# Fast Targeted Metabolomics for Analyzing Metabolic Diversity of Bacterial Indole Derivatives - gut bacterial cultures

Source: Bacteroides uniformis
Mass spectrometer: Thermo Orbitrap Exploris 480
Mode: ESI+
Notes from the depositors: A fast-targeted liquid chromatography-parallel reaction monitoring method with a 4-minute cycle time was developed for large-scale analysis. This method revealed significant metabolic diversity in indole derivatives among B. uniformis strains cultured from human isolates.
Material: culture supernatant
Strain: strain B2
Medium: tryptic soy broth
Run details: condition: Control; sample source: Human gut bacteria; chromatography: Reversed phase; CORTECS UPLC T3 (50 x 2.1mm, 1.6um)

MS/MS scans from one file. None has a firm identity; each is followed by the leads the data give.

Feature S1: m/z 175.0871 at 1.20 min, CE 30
[72.0809,18%] [81.8801,8%] [91.0544,11%](C7H7+ loss of C3H4N2O) [118.0862,9%] [129.1026,16%] [130.0652,39%](C9H8N+ indolylmethyl (quinolinium)) [132.0445,11%](C8H6NO+ loss of C2H5N) [147.0920,8%](C9H11N2+ loss of CO) [158.0605,15%](C10H8NO+ loss of NH3) [175.0871,100%](precursor)
ID: Likely indole-3-acetamide, NC(=O)Cc1c[nH]c2ccccc12 (C10H10N2O, [M+H]+).
Structure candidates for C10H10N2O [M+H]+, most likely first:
  0.71 indole-3-acetamide, NC(=O)Cc1c[nH]c2ccccc12
  0.05 N-(1H-indol-3-ylmethyl)formamide, O=CNCc1c[nH]c2ccccc12
  0.24 other

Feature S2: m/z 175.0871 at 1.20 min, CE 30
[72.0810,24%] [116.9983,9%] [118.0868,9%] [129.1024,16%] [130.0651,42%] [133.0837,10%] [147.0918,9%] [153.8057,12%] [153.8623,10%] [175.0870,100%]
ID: Composition C10H11N2O+; not identified further. This scan alone may not settle the call.

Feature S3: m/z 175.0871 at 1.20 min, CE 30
[60.0495,9%] [72.0810,25%] [75.0042,8%] [91.0549,14%](C7H7+ loss of C3H4N2O) [96.1144,12%] [130.0655,34%](C9H8N+ loss of CH3NO) [133.0845,12%] [157.0771,14%](C10H9N2+ loss of H2O) [158.0606,21%](C10H8NO+ loss of NH3) [175.0871,100%](precursor)
ID: Likely formula C10H10N2O ([M+H]+, ion C10H11N2O+).
Structure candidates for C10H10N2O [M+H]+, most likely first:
  0.20 indole-3-acetamide, NC(=O)Cc1c[nH]c2ccccc12
  0.80 other

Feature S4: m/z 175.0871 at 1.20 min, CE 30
[70.0653,7%](C4H8N+ loss of C6H3NO) [72.0808,36%] [91.0545,10%](C7H7+ loss of C3H4N2O) [112.0763,10%] [118.0864,8%] [130.0654,27%](C9H8N+ loss of CH3NO) [147.0922,7%](C9H11N2+ loss of CO) [157.0761,8%](C10H9N2+ loss of H2O) [158.0606,15%](C10H8NO+ loss of NH3) [175.0869,100%](precursor)
ID: Best ion formula, uncertain: C10H11N2O+.

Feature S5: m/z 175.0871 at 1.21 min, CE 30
[62.9838,6%] [72.0809,35%] [91.0546,7%](C7H7+ loss of C3H4N2O) [99.1021,6%] [130.0656,26%](C9H8N+ loss of CH3NO) [132.0446,18%](C8H6NO+ loss of C2H5N) [132.8227,7%] [157.0761,9%](C10H9N2+ loss of H2O) [158.0604,27%](C10H8NO+ loss of NH3) [175.0870,100%](precursor)
ID: Likely formula C10H10N2O ([M+H]+, ion C10H11N2O+).
Structure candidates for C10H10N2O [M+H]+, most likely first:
  0.20 indole-3-acetamide, NC(=O)Cc1c[nH]c2ccccc12
  0.80 other

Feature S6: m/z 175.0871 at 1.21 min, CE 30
[72.0808,28%] [112.0761,6%] [129.1031,6%] [130.0656,24%](C9H8N+ loss of CH3NO) [133.0842,8%] [147.0920,9%](C9H11N2+ loss of CO) [157.0763,7%](C10H9N2+ loss of H2O) [158.0606,22%](C10H8NO+ loss of NH3) [163.9347,6%] [175.0869,100%](precursor)
ID: Best ion formula, uncertain: C10H11N2O+.

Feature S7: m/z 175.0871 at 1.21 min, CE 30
[44.0310,7%] [45.0551,7%] [72.0809,43%] [112.0761,9%] [130.0652,33%](C9H8N+ loss of CH3NO) [132.0447,22%](C8H6NO+ loss of C2H5N) [133.0845,10%] [157.0763,8%](C10H9N2+ loss of H2O) [158.0605,29%](C10H8NO+ loss of NH3) [175.0870,100%](precursor)
ID: Composition C10H11N2O+; not identified further.
Structure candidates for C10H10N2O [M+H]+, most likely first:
  0.24 indole-3-acetamide, NC(=O)Cc1c[nH]c2ccccc12
  0.04 N-(1H-indol-3-ylmethyl)formamide, O=CNCc1c[nH]c2ccccc12
  0.72 other

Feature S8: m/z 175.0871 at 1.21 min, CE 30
[72.0810,57%] [78.0691,8%] [91.0545,9%](C7H7+ loss of C3H4N2O) [112.0760,9%] [130.0655,37%](C9H8N+ loss of CH3NO) [132.0447,19%](C8H6NO+ loss of C2H5N) [147.0923,11%](C9H11N2+ loss of CO) [157.0765,12%](C10H9N2+ loss of H2O) [158.0604,34%](C10H8NO+ loss of NH3) [175.0872,100%](precursor)
ID: Best ion formula, uncertain: C10H11N2O+.

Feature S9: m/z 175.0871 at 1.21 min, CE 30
[66.0547,6%] [72.0809,30%] [81.9656,6%] [118.0869,8%] [130.0654,30%](C9H8N+ loss of CH3NO) [132.0450,10%](C8H6NO+ loss of C2H5N) [147.0918,8%](C9H11N2+ loss of CO) [157.0768,13%](C10H9N2+ loss of H2O) [158.0601,28%](C10H8NO+ loss of NH3) [175.0871,100%](precursor)
ID: Composition C10H11N2O+; not identified further.
Structure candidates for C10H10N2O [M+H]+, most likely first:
  0.24 indole-3-acetamide, NC(=O)Cc1c[nH]c2ccccc12
  0.04 N-(1H-indol-3-ylmethyl)formamide, O=CNCc1c[nH]c2ccccc12
  0.72 other

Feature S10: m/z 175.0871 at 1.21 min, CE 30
[72.0809,28%] [129.1024,6%] [130.0654,26%](C9H8N+ loss of CH3NO) [132.0451,17%](C8H6NO+ loss of C2H5N) [147.0563,6%](C8H7N2O+ loss of C2H4) [147.0919,7%](C9H11N2+ loss of CO) [153.8057,7%] [157.0764,11%](C10H9N2+ loss of H2O) [158.0605,18%](C10H8NO+ loss of NH3) [175.0869,100%](precursor)
ID: Composition C10H11N2O+; not identified further.
Structure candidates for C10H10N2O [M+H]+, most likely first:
  0.24 indole-3-acetamide, NC(=O)Cc1c[nH]c2ccccc12
  0.04 N-(1H-indol-3-ylmethyl)formamide, O=CNCc1c[nH]c2ccccc12
  0.72 other

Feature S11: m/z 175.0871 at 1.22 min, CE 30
[72.0810,21%] [75.0825,7%] [76.9747,9%] [90.8689,7%] [129.1027,10%] [130.0657,33%](C9H8N+ loss of CH3NO) [147.0923,11%](C9H11N2+ loss of CO) [158.0605,25%](C10H8NO+ loss of NH3) [175.0870,100%](precursor)
ID: [M+H]+ of C10H10N2O; best candidate, uncertain: indole-3-acetamide, NC(=O)Cc1c[nH]c2ccccc12.
Structure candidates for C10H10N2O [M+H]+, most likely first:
  0.68 indole-3-acetamide, NC(=O)Cc1c[nH]c2ccccc12
  0.05 N-(1H-indol-3-ylmethyl)formamide, O=CNCc1c[nH]c2ccccc12
  0.27 other

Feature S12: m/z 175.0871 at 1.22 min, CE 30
[72.0810,29%] [118.0866,12%] [130.0654,37%](C9H8N+ loss of CH3NO) [132.0450,16%](C8H6NO+ loss of C2H5N) [158.0606,21%](C10H8NO+ loss of NH3) [175.0870,100%](precursor)
ID: Best ion formula, uncertain: C10H11N2O+.

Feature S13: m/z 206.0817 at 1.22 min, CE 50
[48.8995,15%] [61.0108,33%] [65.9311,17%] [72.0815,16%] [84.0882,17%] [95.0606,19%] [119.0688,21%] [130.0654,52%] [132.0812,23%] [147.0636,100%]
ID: Best ion formula, uncertain: C11H12NO3+. This scan alone may not settle the call. Some main peaks are unassigned, so the spectrum may be mixed.

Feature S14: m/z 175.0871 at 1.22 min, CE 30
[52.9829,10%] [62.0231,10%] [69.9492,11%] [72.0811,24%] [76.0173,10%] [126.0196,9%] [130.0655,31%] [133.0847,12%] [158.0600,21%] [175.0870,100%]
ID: Composition C10H11N2O+; not identified further. This scan alone may not settle the call.

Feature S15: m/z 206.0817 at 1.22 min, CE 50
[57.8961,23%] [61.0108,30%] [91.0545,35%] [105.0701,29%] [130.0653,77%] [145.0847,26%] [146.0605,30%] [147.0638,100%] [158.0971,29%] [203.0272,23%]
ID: Best ion formula, uncertain: C11H12NO3+. This scan alone may not settle the call. Some main peaks are unassigned, so the spectrum may be mixed.

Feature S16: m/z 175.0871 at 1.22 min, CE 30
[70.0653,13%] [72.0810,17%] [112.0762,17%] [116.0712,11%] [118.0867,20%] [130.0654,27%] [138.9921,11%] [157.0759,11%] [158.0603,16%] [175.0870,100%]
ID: Composition C10H11N2O+; not identified further. This scan alone may not settle the call.

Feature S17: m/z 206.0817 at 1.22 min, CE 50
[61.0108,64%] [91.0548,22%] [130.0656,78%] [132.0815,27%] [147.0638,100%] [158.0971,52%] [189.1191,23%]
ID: Best ion formula, uncertain: C11H12NO3+.

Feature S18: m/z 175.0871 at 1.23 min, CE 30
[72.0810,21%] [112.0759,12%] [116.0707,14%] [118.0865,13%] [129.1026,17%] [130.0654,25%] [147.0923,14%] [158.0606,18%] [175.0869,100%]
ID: Best ion formula, uncertain: C10H11N2O+.

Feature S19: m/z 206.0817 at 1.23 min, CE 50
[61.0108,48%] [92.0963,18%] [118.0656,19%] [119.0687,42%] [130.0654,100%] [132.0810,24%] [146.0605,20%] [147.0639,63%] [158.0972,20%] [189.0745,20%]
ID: Likely Indolelactic acid, O=C(O)C(O)Cc1c[nH]c2ccccc12 (C11H11NO3, [M+H]+). Some main peaks are unassigned, so the spectrum may be mixed.

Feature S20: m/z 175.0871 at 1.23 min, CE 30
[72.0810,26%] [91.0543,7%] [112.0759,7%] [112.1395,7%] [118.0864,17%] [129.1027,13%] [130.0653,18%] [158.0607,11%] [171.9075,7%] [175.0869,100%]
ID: Composition C10H11N2O+; not identified further. This scan alone may not settle the call.

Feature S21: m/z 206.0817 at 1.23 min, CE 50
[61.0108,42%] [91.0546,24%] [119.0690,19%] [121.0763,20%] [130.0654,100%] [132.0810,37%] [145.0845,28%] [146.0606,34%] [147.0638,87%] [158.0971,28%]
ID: [M+H]+ of C11H11NO3; best candidate, uncertain: Indolelactic acid, O=C(O)C(O)Cc1c[nH]c2ccccc12.

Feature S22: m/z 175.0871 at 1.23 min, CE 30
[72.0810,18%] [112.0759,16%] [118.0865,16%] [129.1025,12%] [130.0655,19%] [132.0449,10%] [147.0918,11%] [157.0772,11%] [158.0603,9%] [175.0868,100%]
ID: Best ion formula, uncertain: C10H11N2O+.

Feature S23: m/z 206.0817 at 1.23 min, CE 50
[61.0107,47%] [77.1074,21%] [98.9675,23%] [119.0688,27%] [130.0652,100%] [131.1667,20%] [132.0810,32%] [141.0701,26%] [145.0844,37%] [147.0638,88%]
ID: Likely Indolelactic acid, O=C(O)C(O)Cc1c[nH]c2ccccc12 (C11H11NO3, [M+H]+). Some main peaks are unassigned, so the spectrum may be mixed.

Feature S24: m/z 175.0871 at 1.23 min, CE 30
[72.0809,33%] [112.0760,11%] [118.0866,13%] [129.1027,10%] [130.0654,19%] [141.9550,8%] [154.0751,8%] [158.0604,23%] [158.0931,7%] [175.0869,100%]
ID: Composition C10H11N2O+; not identified further. This scan alone may not settle the call.

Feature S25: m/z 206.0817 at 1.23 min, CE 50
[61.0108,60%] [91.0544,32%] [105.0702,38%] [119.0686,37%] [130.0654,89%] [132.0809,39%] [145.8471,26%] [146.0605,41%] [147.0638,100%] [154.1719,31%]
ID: Best ion formula, uncertain: C11H12NO3+. Some main peaks are unassigned, so the spectrum may be mixed.

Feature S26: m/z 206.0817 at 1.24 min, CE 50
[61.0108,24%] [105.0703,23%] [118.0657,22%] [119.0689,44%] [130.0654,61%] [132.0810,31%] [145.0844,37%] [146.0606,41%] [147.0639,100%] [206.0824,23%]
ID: Composition C11H12NO3+; not identified further.

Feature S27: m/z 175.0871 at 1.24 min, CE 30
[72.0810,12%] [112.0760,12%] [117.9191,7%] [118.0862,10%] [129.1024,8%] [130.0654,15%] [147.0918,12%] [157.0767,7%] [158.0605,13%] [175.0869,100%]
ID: Best ion formula, uncertain: C10H11N2O+.

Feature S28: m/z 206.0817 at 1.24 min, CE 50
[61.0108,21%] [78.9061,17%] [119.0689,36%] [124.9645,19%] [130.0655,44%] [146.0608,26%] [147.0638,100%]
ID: Likely siloxane background ion.

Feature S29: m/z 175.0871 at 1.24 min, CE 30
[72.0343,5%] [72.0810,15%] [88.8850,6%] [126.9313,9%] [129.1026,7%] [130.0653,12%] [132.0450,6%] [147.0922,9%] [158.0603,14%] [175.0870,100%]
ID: Best ion formula, uncertain: C10H11N2O+.

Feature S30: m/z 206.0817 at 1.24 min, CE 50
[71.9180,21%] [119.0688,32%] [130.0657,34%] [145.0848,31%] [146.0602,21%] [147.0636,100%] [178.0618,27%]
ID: Composition C11H12NO3+; not identified further. Some main peaks are unassigned, so the spectrum may be mixed.

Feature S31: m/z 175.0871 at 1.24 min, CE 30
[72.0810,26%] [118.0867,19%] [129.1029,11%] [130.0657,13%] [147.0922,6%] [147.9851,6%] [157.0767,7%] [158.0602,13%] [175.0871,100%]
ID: Composition C10H11N2O+; not identified further. This scan alone may not settle the call.

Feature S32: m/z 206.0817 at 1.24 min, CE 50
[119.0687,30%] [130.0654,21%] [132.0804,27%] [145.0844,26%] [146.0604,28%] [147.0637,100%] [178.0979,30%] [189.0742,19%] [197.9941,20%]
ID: Composition C11H12NO3+; not identified further. Some main peaks are unassigned, so the spectrum may be mixed.

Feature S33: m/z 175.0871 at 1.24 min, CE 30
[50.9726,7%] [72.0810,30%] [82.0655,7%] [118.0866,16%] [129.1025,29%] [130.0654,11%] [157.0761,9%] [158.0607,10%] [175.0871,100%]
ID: Composition C10H11N2O+; not identified further. This scan alone may not settle the call.

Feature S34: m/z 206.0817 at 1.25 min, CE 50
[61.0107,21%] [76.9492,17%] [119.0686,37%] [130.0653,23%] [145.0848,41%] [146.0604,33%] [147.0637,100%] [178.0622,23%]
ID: Composition C11H12NO3+; not identified further. Some main peaks are unassigned, so the spectrum may be mixed.
